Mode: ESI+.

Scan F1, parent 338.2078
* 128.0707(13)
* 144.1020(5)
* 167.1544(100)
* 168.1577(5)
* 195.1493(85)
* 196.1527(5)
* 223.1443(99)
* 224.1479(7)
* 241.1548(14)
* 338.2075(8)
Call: Likely formula C17H27N3O4 ([M+H]+, ion C17H28N3O4+). Class: Carboxylic acids and derivatives. Eluted at 2.5 min.
Annotated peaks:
128.0707: C6H10NO2+
144.1020: C7H14NO2+
167.1544: C10H19N2+
195.1493: C11H19N2O+
223.1443: C12H19N2O2+
241.1548: C12H21N2O3+ loss of C5H7NO
338.2075: precursor

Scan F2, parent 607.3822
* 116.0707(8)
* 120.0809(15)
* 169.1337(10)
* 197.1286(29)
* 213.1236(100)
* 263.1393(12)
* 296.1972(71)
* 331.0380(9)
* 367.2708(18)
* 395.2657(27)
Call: Tentatively CC(C)C(NC(=O)C1CCCN1)C(=O)NC(C(=O)NC(C(=O)N1CCCC1C(=O)N1CCCC1C(=O)O)C(C)C)C(C)C or a related isomer (C30H50N6O7, [M+H]+). Eluted at 2.5 min.
Ranked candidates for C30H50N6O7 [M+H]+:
CC(C)C(NC(=O)C1CCCN1)C(=O)NC(C(=O)NC(C(=O)N1CCCC1C(=O)N1CCCC1C(=O)O)C(C)C)C(C)C, p=0.63
CC(C)C(N)C(=O)N1CCCC1C(=O)NC(C(=O)NC(C(=O)N1CCCC1C(=O)N1CCCC1C(=O)O)C(C)C)C(C)C (in silico), p=0.04
other, p=0.33
Annotated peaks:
116.0707: C5H10NO2+
169.1337: C9H17N2O+
197.1286: C10H17N2O2+
213.1236: C10H17N2O3+
263.1393: C14H19N2O3+
296.1972: C15H26N3O3+
395.2657: C20H35N4O4+

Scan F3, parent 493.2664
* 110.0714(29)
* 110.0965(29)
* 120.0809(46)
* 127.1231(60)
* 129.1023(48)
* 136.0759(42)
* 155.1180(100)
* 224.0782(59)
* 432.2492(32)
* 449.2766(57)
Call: Neutral losses: CO2 to 449.2766. By mass alone: 155.1180 C8H15N2O+, 136.0759 C8H10NO+, 127.1231 C7H15N2+, 110.0965 C7H12N+, 110.0714 C5H8N3+. Often a marker: 136.0759 (tyrosine immonium), 110.0714 (histidine immonium); isomers are possible. Eluted at 2.5 min.

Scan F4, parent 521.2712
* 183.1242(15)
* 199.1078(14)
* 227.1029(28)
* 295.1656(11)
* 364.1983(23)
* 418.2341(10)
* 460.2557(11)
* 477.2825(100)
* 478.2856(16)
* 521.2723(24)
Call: Tentative composition C24H37N6O7+. Eluted at 2.5 min.
Annotated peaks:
183.1242: C8H15N4O+
199.1078: C9H15N2O3+
227.1029: C10H15N2O4+
295.1656: C15H23N2O4+
364.1983: C17H26N5O4+
418.2341: C22H32N3O5+
460.2557: C23H34N5O5+ loss of CH3NO2
477.2825: C23H37N6O5+ loss of CO2
521.2723: precursor

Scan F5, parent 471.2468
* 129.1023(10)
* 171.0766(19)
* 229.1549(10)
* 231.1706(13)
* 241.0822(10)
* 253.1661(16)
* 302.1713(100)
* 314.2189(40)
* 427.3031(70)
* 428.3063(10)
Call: Tentative composition C21H35N4O8+. A better scan would help confirm this. Eluted at 2.8 min.
Annotated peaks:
171.0766: C7H11N2O3+
229.1549: C11H21N2O3+
231.1706: C11H23N2O3+
241.0822: C10H13N2O5+
253.1661: C12H21N4O2+
302.1713: C13H24N3O5+

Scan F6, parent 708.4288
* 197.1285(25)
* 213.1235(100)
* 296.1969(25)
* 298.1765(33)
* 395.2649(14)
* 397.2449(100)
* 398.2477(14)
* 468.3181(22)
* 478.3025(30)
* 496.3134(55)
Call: [M+H]+ of C34H57N7O9; probably CC(C)C(NC(=O)C(NC(=O)C1CCCN1C(=O)C(N)C(C)O)C(C)C)C(=O)NC(C(=O)N1CCCC1C(=O)N1CCCC1C(=O)O)C(C)C or a near isomer. Class: Polypeptides. Eluted at 2.9 min.
Ranked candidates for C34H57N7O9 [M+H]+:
CC(C)C(NC(=O)C(NC(=O)C1CCCN1C(=O)C(N)C(C)O)C(C)C)C(=O)NC(C(=O)N1CCCC1C(=O)N1CCCC1C(=O)O)C(C)C, p=0.79
other, p=0.21
Annotated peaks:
197.1285: C10H17N2O2+
213.1235: C10H17N2O3+
296.1969: C15H26N3O3+
298.1765: C14H24N3O4+
496.3134: C24H42N5O6+

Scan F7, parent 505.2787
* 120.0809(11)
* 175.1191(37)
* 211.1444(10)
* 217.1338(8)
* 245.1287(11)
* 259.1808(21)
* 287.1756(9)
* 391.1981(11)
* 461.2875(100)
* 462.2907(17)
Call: Tentative composition C24H37N6O6+. Eluted at 2.7 min.
Annotated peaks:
175.1191: C6H15N4O2+
211.1444: C11H19N2O2+
217.1338: C13H17N2O+
245.1287: C14H17N2O2+
259.1808: C16H23N2O+
287.1756: C17H23N2O2+
391.1981: C19H27N4O5+
461.2875: C23H37N6O4+ loss of CO2

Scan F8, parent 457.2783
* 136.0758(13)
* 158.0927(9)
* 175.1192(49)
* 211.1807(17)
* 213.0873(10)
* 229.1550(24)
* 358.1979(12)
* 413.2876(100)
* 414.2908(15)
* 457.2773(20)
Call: Neutral losses: CO2 to 413.2876. By mass alone: 158.0927 C6H12N3O2+, 136.0758 C8H10NO+. Eluted at 2.7 min.

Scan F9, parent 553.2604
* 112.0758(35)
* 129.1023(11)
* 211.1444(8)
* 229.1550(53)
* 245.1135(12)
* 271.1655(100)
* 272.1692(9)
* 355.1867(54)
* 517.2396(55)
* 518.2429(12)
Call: Neutral losses: 2 H2O to 517.2396, C12H20O10 to 229.1550. By mass alone: 112.0758 C6H10NO+. Eluted at 2.5 min.

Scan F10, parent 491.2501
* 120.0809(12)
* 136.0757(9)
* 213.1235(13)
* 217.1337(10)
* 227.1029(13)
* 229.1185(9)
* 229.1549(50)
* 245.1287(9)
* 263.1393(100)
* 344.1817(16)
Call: Tentatively CCC(C)C(NC(=O)C(N)CC(=O)O)C(=O)N1CCCC1C(=O)NC(Cc1ccccc1)C(=O)O or a related isomer (C24H34N4O7, [M+H]+). Eluted at 2.9 min.
Annotated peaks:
136.0757: C8H10NO+
213.1235: C10H17N2O3+
217.1337: C13H17N2O+
227.1029: C10H15N2O4+
229.1185: C10H17N2O4+
229.1549: C11H21N2O3+
245.1287: C14H17N2O2+
263.1393: C14H19N2O3+
344.1817: C15H26N3O6+

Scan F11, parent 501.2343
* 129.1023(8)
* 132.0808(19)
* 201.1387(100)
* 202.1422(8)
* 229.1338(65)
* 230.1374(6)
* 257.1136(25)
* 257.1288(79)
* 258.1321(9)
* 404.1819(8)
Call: Likely formula C23H34N4O7 ([M+Na]+, ion C23H34N4NaO7+). Another ion of the same compound would help confirm this. Eluted at 2.6 min.
Annotated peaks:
132.0808: C9H10N+
201.1387: C13H17N2+
229.1338: C14H17N2O+
257.1136: C11H17N2O5+
257.1288: C15H17N2O2+
404.1819: C20H26N3O6+ loss of C3H8NNaO

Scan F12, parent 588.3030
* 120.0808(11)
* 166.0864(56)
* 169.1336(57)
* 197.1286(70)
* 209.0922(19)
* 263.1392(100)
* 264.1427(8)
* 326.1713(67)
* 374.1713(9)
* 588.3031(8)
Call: [M+H]+ of C29H41N5O8; probably CC(C)C(NC(=O)C1CCCN1)C(=O)NC(CCC(=O)O)C(=O)N1CCCC1C(=O)NC(Cc1ccccc1)C(=O)O or a near isomer. Class: Polypeptides. Eluted at 2.9 min.
Ranked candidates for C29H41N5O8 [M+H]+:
CC(C)C(NC(=O)C1CCCN1)C(=O)NC(CCC(=O)O)C(=O)N1CCCC1C(=O)NC(Cc1ccccc1)C(=O)O, p=0.80
other, p=0.20
Annotated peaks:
166.0864: C9H12NO2+
169.1336: C9H17N2O+
197.1286: C10H17N2O2+
209.0922: C10H13N2O3+
263.1392: C14H19N2O3+
326.1713: C15H24N3O5+
374.1713: C19H24N3O5+
588.3031: precursor

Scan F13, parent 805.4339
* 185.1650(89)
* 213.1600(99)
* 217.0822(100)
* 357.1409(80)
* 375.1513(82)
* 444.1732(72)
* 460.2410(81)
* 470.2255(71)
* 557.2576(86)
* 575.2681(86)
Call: Not annotated. Eluted at 2.5 min.

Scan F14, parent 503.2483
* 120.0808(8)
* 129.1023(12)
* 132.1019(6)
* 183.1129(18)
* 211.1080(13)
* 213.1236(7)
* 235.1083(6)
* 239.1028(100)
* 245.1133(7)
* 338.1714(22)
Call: Tentative composition C25H35N4O7+. Eluted at 2.8 min.
Annotated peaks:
132.1019: C6H14NO2+
183.1129: C9H15N2O2+
211.1080: C10H15N2O3+
213.1236: C10H17N2O3+
235.1083: C12H15N2O3+
239.1028: C11H15N2O4+
245.1133: C10H17N2O5+
338.1714: C16H24N3O5+

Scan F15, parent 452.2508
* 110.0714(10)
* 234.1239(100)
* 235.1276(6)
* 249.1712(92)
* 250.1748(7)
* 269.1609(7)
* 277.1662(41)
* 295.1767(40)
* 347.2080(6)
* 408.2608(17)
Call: Tentative composition C21H34N5O6+. Eluted at 2.9 min.
Annotated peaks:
110.0714: C5H8N3+
234.1239: C12H16N3O2+
249.1712: C13H21N4O+
269.1609: C12H21N4O3+
277.1662: C14H21N4O2+
295.1767: C14H23N4O3+
347.2080: C18H27N4O3+
408.2608: C20H34N5O4+ loss of CO2

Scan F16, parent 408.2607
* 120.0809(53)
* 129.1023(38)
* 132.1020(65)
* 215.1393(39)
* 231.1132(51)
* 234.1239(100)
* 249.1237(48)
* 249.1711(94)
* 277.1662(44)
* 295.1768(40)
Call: Likely formula C20H33N5O4 ([M+H]+, ion C20H34N5O4+). A better scan would help confirm this. Eluted at 2.9 min.
Annotated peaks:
132.1020: C6H14NO2+
215.1393: C10H19N2O3+
231.1132: C13H15N2O2+
234.1239: C12H16N3O2+
249.1237: C13H17N2O3+
249.1711: C13H21N4O+
277.1662: C14H21N4O2+
295.1768: C14H23N4O3+

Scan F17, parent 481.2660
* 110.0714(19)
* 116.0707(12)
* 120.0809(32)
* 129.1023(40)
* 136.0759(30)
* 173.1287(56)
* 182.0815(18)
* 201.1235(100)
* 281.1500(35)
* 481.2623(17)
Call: Likely formula C23H36N4O7 ([M+H]+, ion C23H37N4O7+). Class: Polypeptides. A better scan would help confirm this. Eluted at 2.6 min.
Annotated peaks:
110.0714: C5H8N3+
116.0707: C5H10NO2+
136.0759: C8H10NO+
173.1287: C8H17N2O2+
182.0815: C9H12NO3+
201.1235: C9H17N2O3+
281.1500: C14H21N2O4+
481.2623: precursor

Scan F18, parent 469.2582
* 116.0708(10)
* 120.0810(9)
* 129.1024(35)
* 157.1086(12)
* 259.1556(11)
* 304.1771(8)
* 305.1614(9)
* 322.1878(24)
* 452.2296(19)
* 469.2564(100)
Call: Tentatively Arg-Phe-Phe, NC(N)=NCCCC(N)C(=O)NC(Cc1ccccc1)C(=O)NC(Cc1ccccc1)C(=O)O or a related isomer (C24H32N6O4, [M+H]+). Class: Polypeptides. Eluted at 2.6 min.
Ranked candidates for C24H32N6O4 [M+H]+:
Arg-Phe-Phe, NC(N)=NCCCC(N)C(=O)NC(Cc1ccccc1)C(=O)NC(Cc1ccccc1)C(=O)O, p=0.39
Phe-Arg-Phe, NC(N)=NCCCC(NC(=O)C(N)Cc1ccccc1)C(=O)NC(Cc1ccccc1)C(=O)O, p=0.05
other, p=0.56
Annotated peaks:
116.0708: C5H10NO2+
157.1086: C6H13N4O+
259.1556: C14H19N4O+
304.1771: C15H22N5O2+
305.1614: C15H21N4O3+
322.1878: C15H24N5O3+
452.2296: C24H30N5O4+ loss of NH3
469.2564: precursor

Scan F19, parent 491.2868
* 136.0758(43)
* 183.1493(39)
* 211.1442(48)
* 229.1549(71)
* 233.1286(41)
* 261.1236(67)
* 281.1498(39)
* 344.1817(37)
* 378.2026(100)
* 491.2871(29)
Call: Likely formula C25H38N4O6 ([M+H]+, ion C25H39N4O6+). Eluted at 2.9 min.
Annotated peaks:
136.0758: C8H10NO+
183.1493: C10H19N2O+
211.1442: C11H19N2O2+
229.1549: C11H21N2O3+
233.1286: C13H17N2O2+
261.1236: C14H17N2O3+
281.1498: C14H21N2O4+
344.1817: C15H26N3O6+
378.2026: C19H28N3O5+
491.2871: precursor

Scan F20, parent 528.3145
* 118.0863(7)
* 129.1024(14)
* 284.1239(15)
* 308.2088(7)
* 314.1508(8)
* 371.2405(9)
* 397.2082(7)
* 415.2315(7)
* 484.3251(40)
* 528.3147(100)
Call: Neutral losses: CO2 to 484.3251. By mass alone: 118.0863 C5H12NO2+. Eluted at 2.7 min.

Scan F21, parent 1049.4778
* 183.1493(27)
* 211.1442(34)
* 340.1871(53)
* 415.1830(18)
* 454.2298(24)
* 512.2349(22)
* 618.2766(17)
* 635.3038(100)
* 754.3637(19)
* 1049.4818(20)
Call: No confident match or formula. Eluted at 2.9 min.

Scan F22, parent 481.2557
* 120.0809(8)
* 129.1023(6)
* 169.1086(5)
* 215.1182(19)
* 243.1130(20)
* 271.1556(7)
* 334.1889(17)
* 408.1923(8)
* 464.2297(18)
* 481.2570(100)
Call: Tentative composition C25H33N6O4+. Eluted at 2.8 min.
Annotated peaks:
169.1086: C7H13N4O+
215.1182: C13H15N2O+
243.1130: C14H15N2O2+
271.1556: C15H19N4O+
408.1923: C23H26N3O4+ loss of C2H7N3
464.2297: C25H30N5O4+ loss of NH3
481.2570: precursor

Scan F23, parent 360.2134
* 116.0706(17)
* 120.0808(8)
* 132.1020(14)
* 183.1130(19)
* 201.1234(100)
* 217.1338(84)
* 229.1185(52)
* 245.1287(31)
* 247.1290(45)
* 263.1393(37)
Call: Tentatively Leu-Asp-Ile, CCC(C)C(NC(=O)C(CC(=O)O)NC(=O)C(N)CC(C)C)C(=O)O or a related isomer (C16H29N3O6, [M+H]+). Eluted at 2.6 min.
Annotated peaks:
116.0706: C5H10NO2+
132.1020: C6H14NO2+
183.1130: C9H15N2O2+
201.1234: C9H17N2O3+
217.1338: C13H17N2O+
229.1185: C10H17N2O4+
245.1287: C14H17N2O2+
247.1290: C10H19N2O5+
263.1393: C14H19N2O3+ loss of C2H11NO3

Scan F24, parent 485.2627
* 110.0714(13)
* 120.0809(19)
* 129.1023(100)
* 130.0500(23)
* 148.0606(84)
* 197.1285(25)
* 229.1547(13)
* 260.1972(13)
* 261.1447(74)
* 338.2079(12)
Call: Likely formula C22H36N4O8 ([M+H]+, ion C22H37N4O8+). A better scan would help confirm this. Eluted at 2.9 min.
Annotated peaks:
110.0714: C5H8N3+
130.0500: C5H8NO3+
148.0606: C5H10NO4+
197.1285: C10H17N2O2+
229.1547: C11H21N2O3+
260.1972: C12H26N3O3+
261.1447: C11H21N2O5+
338.2079: C17H28N3O4+

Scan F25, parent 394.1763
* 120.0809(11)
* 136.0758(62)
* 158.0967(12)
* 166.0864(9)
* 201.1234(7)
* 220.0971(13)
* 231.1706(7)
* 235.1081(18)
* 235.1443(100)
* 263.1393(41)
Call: Likely formula C22H23N3O4 ([M+H]+, ion C22H24N3O4+). A better scan would help confirm this. Eluted at 2.8 min.
Ranked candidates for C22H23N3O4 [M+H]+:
CC1NC(C(=O)NC(Cc2ccc(O)cc2)C(=O)O)Cc2c1[nH]c1ccccc21 (in silico), p=0.15
other, p=0.85
Annotated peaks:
136.0758: C8H10NO+
158.0967: C11H12N+
166.0864: C9H12NO2+
201.1234: C9H17N2O3+
220.0971: C12H14NO3+
235.1081: C12H15N2O3+
235.1443: C13H19N2O2+
263.1393: C14H19N2O3+

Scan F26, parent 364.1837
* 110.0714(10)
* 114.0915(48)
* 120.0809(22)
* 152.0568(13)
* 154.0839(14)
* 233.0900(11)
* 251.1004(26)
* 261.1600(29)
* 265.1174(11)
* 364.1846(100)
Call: Likely formula C16H27N3O5 ([M+Na]+, ion C16H27N3NaO5+). A better scan would help confirm this. Eluted at 2.8 min.
Annotated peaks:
110.0714: C5H8N3+
114.0915: C6H12NO+
154.0839: C6H13NNaO2+
233.0900: C10H14N2NaO3+
251.1004: C10H16N2NaO4+
261.1600: C15H21N2O2+
364.1846: precursor

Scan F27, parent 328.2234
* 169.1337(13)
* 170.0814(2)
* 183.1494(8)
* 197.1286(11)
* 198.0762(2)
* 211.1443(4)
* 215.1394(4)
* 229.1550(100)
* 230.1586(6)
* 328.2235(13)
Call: Tentatively Diprotin B, CC(C)CC(NC(=O)C1CCCN1C(=O)C(N)C(C)C)C(=O)O or a related isomer (C16H29N3O4, [M+H]+). Eluted at 2.7 min.
Ranked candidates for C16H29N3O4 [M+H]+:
Diprotin B, CC(C)CC(NC(=O)C1CCCN1C(=O)C(N)C(C)C)C(=O)O, p=0.31
CCC(C)C(NC(=O)C1CCCN1C(=O)C(N)C(C)C)C(=O)O, p=0.31
other, p=0.38
Annotated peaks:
169.1337: C9H17N2O+
183.1494: C10H19N2O+
197.1286: C10H17N2O2+
229.1550: C11H21N2O3+ loss of C5H9NO
328.2235: precursor

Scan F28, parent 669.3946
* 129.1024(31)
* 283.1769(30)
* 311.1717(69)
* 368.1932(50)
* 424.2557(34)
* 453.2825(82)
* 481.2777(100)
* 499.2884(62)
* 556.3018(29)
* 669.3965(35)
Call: Likely formula C30H52N8O9 ([M+H]+, ion C30H53N8O9+). Class: Polypeptides. Eluted at 2.7 min.
Annotated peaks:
283.1769: C13H23N4O3+
311.1717: C14H23N4O4+
481.2777: C22H37N6O6+
499.2884: C22H39N6O7+
556.3018: C28H40N6O6+•
669.3965: precursor

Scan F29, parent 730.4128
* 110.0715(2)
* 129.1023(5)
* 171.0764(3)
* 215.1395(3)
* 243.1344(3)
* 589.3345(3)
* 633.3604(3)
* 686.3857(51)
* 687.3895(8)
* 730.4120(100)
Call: [M+Na]+ of C34H57N7O9; probably CC(C)C(NC(=O)C(NC(=O)C1CCCN1C(=O)C(N)C(C)O)C(C)C)C(=O)NC(C(=O)N1CCCC1C(=O)N1CCCC1C(=O)O)C(C)C or a near isomer. Class: Polypeptides. Another ion of the same compound would help confirm this. Eluted at 2.7 min.
Annotated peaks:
110.0715: C5H8N3+
171.0764: C7H11N2O3+
215.1395: C10H19N2O3+
243.1344: C11H19N2O4+
730.4120: precursor

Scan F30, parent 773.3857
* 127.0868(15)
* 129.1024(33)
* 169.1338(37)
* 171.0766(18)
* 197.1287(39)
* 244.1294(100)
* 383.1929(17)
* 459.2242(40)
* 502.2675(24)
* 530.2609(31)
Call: By mass alone: 171.0766 C7H11N2O3+, 169.1338 C9H17N2O+, 127.0868 C6H11N2O+. Eluted at 2.5 min.

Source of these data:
Species: Mycobacterium sp. YR708
MS platform: Q Exactive
Method: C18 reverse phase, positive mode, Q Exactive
Strain: Mycobacterium sp. YR708
Material: culture supernatant
Extract: methanol-water (1:1)
Medium: R2A
Data set: Populus trees 153 microbial isolates
MassIVE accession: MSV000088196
